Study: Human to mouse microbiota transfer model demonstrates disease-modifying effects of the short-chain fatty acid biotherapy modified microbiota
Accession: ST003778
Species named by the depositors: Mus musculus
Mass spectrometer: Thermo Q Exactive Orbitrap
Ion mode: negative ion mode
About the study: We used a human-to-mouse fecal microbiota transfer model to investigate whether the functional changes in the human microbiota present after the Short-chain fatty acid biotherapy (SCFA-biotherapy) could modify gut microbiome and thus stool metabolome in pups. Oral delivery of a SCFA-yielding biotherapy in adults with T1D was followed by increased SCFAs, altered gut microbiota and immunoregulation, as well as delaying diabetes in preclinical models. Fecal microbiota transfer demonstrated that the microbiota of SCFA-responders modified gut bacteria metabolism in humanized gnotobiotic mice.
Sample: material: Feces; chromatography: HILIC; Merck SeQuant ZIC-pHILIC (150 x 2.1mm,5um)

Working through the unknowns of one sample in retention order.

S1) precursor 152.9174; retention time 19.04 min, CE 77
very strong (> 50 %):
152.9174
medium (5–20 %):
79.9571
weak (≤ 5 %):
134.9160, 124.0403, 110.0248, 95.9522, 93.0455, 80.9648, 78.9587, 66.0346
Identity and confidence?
Likely inorganic or metal-containing ion.

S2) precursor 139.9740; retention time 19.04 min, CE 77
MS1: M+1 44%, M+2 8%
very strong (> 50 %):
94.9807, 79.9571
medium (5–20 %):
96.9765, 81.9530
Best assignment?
Likely inorganic or metal-containing ion.

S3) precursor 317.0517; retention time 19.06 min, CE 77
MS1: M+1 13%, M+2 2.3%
very strong (> 50 %):
139.0400 [C7H7O3- (C5H6O7 lost)], 95.0500 [C6H7O-]
strong (20–50 %):
227.0555 [C10H11O6- (C2H2O4 lost)], 165.0194 [C8H5O4- (C4H8O6 lost)], 121.0294 [C7H5O2- (C5H8O8 lost)], 111.0087 [C5H3O3-], 97.0294 [C5H5O2-], 92.0646, 80.9650, 79.9574
medium (5–20 %):
299.0384, 212.0313, 201.0409 [C8H9O6- (C4H4O4 lost)], 185.0585, 183.0295 [C8H7O5- (C4H6O5 lost)], 137.0608 [C8H9O2- (C4H4O8 lost)], 123.0090, 119.0503 [C8H7O- (C4H6O9 lost)], 116.9288, 107.0503 [C7H7O-], 96.9599, 95.0138 [C5H3O2-], 93.0344 [C6H5O-], 69.0342 [C4H5O-], 67.0299, 67.0188 [C4H3O-], 61.9879, 59.0134 [C2H3O2-]
Identity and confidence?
Ion formula probably C12H13O10-.

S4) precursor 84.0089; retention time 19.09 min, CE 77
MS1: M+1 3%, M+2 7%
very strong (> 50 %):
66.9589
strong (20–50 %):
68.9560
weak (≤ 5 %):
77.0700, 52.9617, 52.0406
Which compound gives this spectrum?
Ion formula probably C3H2NO2-.

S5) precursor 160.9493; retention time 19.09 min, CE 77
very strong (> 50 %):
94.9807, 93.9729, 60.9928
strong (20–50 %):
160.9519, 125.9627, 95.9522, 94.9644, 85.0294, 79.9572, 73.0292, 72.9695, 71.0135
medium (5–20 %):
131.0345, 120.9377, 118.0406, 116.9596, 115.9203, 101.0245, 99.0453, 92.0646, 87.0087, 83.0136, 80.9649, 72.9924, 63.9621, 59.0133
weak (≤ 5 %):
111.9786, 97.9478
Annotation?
Formula: undetermined. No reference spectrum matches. The spectrum may be mixed.

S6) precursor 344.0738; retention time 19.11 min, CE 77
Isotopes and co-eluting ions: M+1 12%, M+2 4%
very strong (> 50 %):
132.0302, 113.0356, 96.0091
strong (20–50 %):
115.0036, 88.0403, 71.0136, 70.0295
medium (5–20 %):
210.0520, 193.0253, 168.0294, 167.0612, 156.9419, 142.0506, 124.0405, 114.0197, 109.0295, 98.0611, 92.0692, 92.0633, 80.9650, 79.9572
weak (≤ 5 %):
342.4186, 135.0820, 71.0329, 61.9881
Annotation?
Tentative formulas, best first: C12H14N3O9- (86% of fragment height); C13H18N3O4S2- (97% of fragment height). If right, neutral C12H15N3O9, [M-H]-. If C12H14N3O9-: main product ions: 210.0520 C8H8N3O4-, 193.0253 C8H5N2O4-, 168.0294 C7H6NO4-, 167.0612 C11H7N2-, 142.0506 C6H8NO3-, 135.0820 C9H11O-, 132.0302 C4H6NO4-, 124.0405 C6H6NO2-, 115.0036 C4H3O4-, 114.0197 C4H4NO3-, 113.0356 C4H5N2O2-, 109.0295 C6H5O2-, 98.0611 C5H8NO-, 96.0091 C4H2NO2-, 88.0403 C3H6NO2-, 71.0136 C3H3O2-, 70.0295 C3H4NO-. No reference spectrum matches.

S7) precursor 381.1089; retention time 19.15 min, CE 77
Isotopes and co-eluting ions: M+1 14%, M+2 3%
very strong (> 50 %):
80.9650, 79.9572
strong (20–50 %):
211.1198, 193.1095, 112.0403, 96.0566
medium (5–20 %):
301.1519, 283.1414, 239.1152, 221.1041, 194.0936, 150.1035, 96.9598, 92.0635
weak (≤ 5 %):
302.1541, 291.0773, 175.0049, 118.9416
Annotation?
Losses from the precursor: SO3 to 301.1519. Small ions: 150.1035 C8H12N3-, 112.0403 C5H6NO2-, 96.0566 C4H6N3-. Tentative formulas, best first: C12H21N4O8S- (92% of fragment height). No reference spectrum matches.

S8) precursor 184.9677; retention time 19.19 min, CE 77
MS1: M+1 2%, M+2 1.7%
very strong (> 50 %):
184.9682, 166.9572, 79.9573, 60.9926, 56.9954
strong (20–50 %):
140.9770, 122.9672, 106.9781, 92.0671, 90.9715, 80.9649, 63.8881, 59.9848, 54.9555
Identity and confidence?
Likely inorganic or metal-containing ion.

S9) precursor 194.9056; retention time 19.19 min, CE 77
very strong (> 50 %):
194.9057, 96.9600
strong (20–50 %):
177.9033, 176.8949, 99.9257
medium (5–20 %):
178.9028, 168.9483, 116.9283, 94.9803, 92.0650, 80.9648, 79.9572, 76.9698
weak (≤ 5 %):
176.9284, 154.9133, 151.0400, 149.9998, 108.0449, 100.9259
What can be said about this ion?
Likely inorganic or metal-containing ion.

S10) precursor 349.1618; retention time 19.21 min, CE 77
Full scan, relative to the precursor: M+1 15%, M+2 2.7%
very strong (> 50 %):
229.1192 [C10H17N2O4- (C4H8O4 lost)]
strong (20–50 %):
211.1086 [C10H15N2O3- (C4H10O5 lost)], 187.1084 [C8H15N2O3- (C6H10O5 lost)]
medium (5–20 %):
230.1220, 157.0978 [C7H13N2O2- (C7H12O6 lost)], 143.0825 [C6H11N2O2-], 126.0561 [C6H8NO2-], 92.0639, 82.0296 [C4H4NO-], 80.9650, 79.9572
weak (≤ 5 %):
201.1245 [C9H17N2O3- (C5H8O5 lost)], 171.1138 [C8H15N2O2- (C6H10O6 lost)], 100.0401 [C4H6NO2-], 59.0134
What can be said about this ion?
Ion formula probably C14H25N2O8-.

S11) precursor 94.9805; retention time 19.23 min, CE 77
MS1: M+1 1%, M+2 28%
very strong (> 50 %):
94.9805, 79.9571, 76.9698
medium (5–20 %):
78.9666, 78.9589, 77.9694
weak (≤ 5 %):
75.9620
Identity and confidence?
Likely inorganic or metal-containing ion.

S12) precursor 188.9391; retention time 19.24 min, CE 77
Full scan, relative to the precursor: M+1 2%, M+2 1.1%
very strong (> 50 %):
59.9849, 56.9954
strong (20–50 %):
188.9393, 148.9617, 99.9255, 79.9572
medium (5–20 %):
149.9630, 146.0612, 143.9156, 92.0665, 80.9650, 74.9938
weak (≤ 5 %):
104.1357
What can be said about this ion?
Likely inorganic or metal-containing ion.

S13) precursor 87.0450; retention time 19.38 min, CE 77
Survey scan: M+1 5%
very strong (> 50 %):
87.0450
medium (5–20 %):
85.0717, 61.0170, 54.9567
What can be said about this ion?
Ion formula probably C4H7O2-.

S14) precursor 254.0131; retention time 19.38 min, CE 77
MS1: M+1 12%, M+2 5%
very strong (> 50 %):
175.0246, 130.0661 [C9H8N- (CO5S lost)], 115.0036 [C4H3O4- (C6H5NOS lost)], 79.9571
strong (20–50 %):
124.0402 [C6H6NO2- (C4H2O3S lost)], 87.0086 [C3H3O3- (C7H5NO2S lost)], 80.9650 [HO3S- (C10H7NO2 lost)], 71.0135 [C3H3O2- (C7H5NO3S lost)]
medium (5–20 %):
254.0125 [precursor], 210.0224 [C9H8NO3S- (CO2 lost)], 131.0695, 96.9599 [HO4S- (C10H7NO lost)], 59.0134 [C2H3O2- (C8H5NO3S lost)]
weak (≤ 5 %):
236.0025, 112.9878, 72.9929
Identity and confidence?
Likely formula C10H9NO5S ([M-H]-, ion C10H8NO5S-). Class: Indoles and derivatives.
Structure candidates for C10H9NO5S [M-H]-, most likely first: 2-(1-sulfoindol-3-yl)acetic acid, O=C(O)Cc1cn(S(=O)(=O)O)c2ccccc12, p=0.08; 2-(2-sulfo-3H-indol-3-yl)acetic acid, O=C(O)CC1C(S(=O)(=O)O)=Nc2ccccc21, p=0.05; none of these, p=0.87

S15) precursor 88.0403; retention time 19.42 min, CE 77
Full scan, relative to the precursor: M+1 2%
very strong (> 50 %):
88.0403 [precursor]
medium (5–20 %):
71.0135 [C3H3O2- (NH3 lost)], 60.9927, 59.0134 [C2H3O2- (CH3N lost)], 51.0525
Which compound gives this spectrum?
Likely formula C3H7NO2 ([M-H]-, ion C3H6NO2-).
Structure candidates for C3H7NO2 [M-H]-, most likely first: Alanine, CC(N)C(=O)O, p=0.16; none of these, p=0.84
